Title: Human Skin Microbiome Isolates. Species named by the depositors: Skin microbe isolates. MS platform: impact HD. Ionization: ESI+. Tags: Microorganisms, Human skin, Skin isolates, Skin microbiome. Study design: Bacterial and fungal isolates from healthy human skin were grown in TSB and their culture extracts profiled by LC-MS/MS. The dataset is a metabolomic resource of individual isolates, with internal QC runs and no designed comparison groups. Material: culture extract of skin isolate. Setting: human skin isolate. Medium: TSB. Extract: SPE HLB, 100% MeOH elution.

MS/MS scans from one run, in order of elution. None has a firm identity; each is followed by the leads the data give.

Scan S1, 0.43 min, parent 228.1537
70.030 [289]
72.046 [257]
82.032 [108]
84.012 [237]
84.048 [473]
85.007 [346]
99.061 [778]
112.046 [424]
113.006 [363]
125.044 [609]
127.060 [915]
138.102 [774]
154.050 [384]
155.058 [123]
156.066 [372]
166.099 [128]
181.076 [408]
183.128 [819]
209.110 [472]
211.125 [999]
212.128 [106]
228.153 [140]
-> Low-mass fragments fit 138.102 C7H12N3+. No formula scored well. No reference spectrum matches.

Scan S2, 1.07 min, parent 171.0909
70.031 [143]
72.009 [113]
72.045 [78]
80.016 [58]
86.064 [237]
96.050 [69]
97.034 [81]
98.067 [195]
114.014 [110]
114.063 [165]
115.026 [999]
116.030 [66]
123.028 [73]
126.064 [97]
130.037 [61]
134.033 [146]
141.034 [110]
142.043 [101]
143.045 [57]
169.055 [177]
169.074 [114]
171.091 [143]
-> No formula scored well. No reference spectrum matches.

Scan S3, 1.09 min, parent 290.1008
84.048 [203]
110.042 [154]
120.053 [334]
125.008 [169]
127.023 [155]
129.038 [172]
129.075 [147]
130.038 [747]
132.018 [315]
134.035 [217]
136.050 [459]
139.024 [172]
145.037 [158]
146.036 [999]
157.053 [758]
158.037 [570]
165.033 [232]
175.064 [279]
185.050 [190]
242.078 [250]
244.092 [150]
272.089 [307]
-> Neutral losses: H2O to 272.089. No formula scored well. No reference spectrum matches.

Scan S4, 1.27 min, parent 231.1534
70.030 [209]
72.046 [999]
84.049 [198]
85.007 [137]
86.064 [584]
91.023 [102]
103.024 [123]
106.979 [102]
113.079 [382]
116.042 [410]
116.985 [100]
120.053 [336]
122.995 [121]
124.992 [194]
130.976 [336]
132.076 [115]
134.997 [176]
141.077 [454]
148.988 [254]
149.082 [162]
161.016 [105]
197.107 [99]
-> No formula scored well. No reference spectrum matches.

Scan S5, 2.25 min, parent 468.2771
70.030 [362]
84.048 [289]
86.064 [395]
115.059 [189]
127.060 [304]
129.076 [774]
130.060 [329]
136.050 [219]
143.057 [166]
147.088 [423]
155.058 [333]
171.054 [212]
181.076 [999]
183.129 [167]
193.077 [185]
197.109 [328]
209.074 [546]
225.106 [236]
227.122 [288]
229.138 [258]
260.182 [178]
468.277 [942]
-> No formula scored well. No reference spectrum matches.

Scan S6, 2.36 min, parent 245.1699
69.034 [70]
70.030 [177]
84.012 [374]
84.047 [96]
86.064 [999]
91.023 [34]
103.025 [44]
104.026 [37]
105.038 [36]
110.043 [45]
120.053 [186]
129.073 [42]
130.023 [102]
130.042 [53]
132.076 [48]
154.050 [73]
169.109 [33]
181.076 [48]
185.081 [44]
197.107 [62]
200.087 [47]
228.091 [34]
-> Low-mass fragments fit 69.034 C4H5O+. No formula scored well. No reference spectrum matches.

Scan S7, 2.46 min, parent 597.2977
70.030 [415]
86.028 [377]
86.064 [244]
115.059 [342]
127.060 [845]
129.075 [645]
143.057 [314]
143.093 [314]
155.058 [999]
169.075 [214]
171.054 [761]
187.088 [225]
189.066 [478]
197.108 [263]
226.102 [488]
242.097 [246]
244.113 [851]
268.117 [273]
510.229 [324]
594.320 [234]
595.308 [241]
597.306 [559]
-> Low-mass fragments fit 143.093 C5H11N4O+. No formula scored well. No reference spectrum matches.

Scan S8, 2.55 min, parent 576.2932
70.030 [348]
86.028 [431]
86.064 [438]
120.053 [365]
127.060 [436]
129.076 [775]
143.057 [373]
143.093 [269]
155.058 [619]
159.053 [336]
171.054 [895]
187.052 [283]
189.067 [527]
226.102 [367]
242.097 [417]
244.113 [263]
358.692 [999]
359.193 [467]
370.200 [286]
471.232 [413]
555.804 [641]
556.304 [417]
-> No formula scored well. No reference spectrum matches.

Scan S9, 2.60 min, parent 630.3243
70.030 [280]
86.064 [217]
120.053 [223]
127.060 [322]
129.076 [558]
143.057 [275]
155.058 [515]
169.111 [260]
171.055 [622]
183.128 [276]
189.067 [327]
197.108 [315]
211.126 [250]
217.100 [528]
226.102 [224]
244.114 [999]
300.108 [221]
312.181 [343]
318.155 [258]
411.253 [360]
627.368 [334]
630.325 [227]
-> No formula scored well. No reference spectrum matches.

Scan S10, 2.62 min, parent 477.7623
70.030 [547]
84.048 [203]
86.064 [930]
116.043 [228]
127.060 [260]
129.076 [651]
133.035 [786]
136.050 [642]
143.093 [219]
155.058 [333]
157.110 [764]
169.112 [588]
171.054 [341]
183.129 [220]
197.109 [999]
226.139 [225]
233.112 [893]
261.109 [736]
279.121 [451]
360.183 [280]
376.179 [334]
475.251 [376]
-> Low-mass fragments fit 143.093 C5H11N4O+. No formula scored well. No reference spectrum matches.

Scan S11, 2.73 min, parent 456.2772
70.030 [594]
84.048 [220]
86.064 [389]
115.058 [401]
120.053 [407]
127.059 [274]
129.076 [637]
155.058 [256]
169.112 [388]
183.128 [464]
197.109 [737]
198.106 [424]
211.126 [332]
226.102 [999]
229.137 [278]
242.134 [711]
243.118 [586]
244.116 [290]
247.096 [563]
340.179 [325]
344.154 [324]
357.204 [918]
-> No formula scored well. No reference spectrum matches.

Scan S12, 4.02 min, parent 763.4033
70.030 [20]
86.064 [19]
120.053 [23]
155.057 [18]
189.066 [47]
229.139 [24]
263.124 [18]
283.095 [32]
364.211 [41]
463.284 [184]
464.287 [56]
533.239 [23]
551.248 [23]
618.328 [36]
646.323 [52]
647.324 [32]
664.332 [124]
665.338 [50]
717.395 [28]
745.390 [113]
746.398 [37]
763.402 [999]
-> Neutral losses: H2O to 745.390, CH2O2 to 717.395. No formula scored well. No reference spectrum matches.

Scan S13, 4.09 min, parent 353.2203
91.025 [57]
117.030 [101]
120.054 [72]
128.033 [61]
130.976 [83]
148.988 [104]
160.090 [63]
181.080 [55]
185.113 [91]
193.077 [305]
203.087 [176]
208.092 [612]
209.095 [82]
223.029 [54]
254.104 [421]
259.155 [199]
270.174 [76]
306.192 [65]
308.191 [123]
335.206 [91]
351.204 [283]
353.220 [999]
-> No formula scored well. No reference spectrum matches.

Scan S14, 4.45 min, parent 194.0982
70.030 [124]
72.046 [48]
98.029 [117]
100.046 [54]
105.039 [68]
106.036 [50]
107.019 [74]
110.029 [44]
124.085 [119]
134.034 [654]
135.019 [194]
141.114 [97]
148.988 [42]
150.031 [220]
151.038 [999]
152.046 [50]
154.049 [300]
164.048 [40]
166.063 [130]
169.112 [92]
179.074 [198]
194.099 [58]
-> No formula scored well. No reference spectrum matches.

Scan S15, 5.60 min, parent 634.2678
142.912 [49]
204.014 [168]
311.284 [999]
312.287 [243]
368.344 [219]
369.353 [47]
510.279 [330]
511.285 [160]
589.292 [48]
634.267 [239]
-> Candidate ion formulas, none certain: C30H47NNaO8P2+ (82% of fragment height). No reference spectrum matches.

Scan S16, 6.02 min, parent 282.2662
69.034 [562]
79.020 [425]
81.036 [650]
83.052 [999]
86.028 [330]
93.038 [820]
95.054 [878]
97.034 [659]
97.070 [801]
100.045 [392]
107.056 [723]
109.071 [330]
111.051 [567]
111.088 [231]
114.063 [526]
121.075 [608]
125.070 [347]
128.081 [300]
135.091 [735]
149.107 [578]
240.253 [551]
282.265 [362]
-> No formula scored well. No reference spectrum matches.

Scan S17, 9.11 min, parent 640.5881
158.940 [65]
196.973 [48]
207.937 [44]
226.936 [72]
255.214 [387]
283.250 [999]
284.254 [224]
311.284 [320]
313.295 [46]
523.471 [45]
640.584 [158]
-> Tentative composition C39H78NO5+.
